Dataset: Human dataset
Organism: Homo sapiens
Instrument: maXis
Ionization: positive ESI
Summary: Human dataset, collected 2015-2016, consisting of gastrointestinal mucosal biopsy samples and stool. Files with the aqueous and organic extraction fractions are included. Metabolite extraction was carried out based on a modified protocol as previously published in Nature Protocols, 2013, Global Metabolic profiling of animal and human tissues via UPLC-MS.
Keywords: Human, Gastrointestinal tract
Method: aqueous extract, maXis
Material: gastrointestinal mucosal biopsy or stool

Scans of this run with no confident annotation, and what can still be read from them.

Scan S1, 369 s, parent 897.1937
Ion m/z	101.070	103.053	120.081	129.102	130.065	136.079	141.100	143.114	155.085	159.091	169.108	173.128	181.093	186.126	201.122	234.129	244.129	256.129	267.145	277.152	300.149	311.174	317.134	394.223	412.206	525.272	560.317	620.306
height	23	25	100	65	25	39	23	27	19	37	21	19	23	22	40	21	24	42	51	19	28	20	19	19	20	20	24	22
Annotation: By mass alone: 155.085 C12H11+, 130.065 C9H8N+, 120.081 C8H10N+, 101.070 C4H9N2O+.

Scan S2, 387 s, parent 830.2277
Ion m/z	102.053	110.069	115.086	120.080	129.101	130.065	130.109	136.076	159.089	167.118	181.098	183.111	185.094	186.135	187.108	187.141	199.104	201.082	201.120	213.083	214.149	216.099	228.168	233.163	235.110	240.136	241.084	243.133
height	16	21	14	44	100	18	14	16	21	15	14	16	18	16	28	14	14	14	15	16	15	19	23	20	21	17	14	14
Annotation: By mass alone: 130.065 C9H8N+, 115.086 C5H11N2O+.

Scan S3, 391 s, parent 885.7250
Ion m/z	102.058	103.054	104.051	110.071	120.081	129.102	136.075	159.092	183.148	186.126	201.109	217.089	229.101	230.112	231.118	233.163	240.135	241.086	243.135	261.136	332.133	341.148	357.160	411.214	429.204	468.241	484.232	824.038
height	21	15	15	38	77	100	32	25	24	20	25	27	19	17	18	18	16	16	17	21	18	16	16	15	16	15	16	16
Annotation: By mass alone: 120.081 C8H10N+, 103.054 C8H7+.

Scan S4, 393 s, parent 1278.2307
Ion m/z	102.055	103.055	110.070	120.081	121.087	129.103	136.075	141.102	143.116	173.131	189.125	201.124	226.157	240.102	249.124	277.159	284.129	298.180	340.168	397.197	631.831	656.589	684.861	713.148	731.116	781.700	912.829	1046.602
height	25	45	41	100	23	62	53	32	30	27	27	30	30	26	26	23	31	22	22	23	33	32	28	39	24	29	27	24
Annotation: By mass alone: 129.103 C6H13N2O+, 120.081 C8H10N+, 103.055 C8H7+, 102.055 C4H8NO2+.

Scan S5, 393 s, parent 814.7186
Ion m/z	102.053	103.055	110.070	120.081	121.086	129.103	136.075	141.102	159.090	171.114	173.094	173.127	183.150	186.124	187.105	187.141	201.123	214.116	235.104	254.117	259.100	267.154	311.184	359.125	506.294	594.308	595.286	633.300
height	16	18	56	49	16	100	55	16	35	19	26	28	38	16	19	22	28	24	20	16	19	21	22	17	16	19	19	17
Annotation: By mass alone: 120.081 C8H10N+, 103.055 C8H7+, 102.053 C4H8NO2+.

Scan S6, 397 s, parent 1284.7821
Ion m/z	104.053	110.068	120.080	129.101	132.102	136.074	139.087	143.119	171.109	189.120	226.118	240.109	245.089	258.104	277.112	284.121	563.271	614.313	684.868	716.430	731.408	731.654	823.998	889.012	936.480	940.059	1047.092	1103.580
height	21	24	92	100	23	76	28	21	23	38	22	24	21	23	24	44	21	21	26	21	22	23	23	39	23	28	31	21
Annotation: By mass alone: 143.119 C7H15N2O+, 139.087 C7H11N2O+, 120.080 C8H10N+.

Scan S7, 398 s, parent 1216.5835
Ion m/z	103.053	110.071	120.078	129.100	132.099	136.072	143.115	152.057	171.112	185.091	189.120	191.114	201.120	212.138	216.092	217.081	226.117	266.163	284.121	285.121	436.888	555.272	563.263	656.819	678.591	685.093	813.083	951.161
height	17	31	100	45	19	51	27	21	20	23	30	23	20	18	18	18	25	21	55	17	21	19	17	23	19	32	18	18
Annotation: Best ion formula, uncertain: C59H82N11O17+. (p = 0.52).
Peak assignments: 103.053: C8H7+ | 110.071: C5H8N3+ | 136.072: C3H10N3O3+ | 171.112: C8H15N2O2+ | 185.091: C8H13N2O3+ | 191.114: C6H15N4O3+

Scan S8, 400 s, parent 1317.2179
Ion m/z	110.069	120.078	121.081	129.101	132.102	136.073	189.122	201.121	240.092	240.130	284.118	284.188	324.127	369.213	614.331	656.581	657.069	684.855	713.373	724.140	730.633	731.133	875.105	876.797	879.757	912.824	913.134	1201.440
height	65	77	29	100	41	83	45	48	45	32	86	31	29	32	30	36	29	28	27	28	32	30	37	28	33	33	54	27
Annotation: Unassigned.

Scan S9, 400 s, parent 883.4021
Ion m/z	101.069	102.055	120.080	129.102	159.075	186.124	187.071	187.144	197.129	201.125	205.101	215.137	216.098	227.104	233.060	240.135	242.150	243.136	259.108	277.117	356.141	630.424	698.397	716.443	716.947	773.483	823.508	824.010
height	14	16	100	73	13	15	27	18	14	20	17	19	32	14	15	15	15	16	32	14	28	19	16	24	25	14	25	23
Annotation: By mass alone: 120.080 C8H10N+, 102.055 C4H8NO2+.

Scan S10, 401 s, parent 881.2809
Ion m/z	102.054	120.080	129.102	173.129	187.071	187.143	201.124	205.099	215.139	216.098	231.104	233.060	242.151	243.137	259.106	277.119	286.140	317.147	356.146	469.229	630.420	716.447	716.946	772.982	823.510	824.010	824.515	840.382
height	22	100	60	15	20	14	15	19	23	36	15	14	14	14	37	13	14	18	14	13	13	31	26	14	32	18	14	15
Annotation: By mass alone: 120.080 C8H10N+, 102.054 C4H8NO2+.

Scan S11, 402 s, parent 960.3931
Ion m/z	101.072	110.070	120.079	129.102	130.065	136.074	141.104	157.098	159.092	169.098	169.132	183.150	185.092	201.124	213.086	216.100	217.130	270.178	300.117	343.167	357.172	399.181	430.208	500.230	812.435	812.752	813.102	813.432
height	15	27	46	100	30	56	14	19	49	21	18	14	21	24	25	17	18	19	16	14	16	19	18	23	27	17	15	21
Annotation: By mass alone: 130.065 C9H8N+, 101.072 C4H9N2O+.

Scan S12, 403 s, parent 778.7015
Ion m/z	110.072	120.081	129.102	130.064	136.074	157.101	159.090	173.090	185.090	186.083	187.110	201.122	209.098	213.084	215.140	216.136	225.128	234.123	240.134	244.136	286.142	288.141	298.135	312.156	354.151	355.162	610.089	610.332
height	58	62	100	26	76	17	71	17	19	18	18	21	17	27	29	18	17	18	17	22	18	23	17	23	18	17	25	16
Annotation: By mass alone: 157.101 C12H13+, 120.081 C8H10N+.

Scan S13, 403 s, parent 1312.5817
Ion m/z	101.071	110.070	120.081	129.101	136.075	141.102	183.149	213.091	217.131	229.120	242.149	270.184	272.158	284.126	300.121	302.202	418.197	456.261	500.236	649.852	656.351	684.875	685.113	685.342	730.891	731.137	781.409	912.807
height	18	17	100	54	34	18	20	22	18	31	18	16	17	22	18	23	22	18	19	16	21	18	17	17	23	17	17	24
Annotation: By mass alone: 120.081 C8H10N+, 101.071 C4H9N2O+.

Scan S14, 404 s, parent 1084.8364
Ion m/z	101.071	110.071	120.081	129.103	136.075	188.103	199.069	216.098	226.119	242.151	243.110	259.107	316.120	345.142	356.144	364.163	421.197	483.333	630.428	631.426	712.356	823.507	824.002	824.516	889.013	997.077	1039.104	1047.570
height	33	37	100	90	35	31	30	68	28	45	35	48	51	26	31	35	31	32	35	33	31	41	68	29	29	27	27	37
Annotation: By mass alone: 129.103 C6H13N2O+, 120.081 C8H10N+, 101.071 C4H9N2O+.

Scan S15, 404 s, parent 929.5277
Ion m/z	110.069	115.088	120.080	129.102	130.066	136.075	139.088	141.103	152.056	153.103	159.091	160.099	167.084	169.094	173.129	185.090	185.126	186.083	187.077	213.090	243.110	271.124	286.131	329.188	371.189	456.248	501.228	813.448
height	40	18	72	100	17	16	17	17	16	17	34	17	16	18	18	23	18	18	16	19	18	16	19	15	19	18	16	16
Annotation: By mass alone: 130.066 C9H8N+, 120.080 C8H10N+.

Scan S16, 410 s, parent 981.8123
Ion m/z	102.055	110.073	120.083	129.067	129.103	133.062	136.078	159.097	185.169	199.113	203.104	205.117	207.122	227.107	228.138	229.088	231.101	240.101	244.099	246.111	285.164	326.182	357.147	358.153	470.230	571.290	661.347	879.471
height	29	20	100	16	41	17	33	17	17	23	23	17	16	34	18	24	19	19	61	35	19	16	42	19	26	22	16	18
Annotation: By mass alone: 129.103 C6H13N2O+, 102.055 C4H8NO2+.

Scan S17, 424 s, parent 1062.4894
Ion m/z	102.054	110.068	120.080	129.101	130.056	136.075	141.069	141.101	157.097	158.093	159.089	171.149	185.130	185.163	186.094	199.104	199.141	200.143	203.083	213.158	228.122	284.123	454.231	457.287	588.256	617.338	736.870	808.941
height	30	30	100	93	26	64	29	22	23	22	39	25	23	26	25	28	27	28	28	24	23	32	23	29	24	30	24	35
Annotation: By mass alone: 120.080 C8H10N+, 102.054 C4H8NO2+.

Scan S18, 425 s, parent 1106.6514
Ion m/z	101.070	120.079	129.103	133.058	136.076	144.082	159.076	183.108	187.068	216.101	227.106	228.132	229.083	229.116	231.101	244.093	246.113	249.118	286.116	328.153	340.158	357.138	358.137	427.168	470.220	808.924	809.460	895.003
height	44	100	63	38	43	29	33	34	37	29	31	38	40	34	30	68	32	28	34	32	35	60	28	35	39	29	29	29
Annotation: By mass alone: 129.103 C6H13N2O+, 101.070 C4H9N2O+.

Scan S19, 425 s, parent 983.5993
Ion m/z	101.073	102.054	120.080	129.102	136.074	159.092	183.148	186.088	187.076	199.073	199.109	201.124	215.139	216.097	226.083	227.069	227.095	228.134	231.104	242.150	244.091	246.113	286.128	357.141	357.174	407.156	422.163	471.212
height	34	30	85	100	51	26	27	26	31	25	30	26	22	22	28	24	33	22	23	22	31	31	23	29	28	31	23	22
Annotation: By mass alone: 102.054 C4H8NO2+.
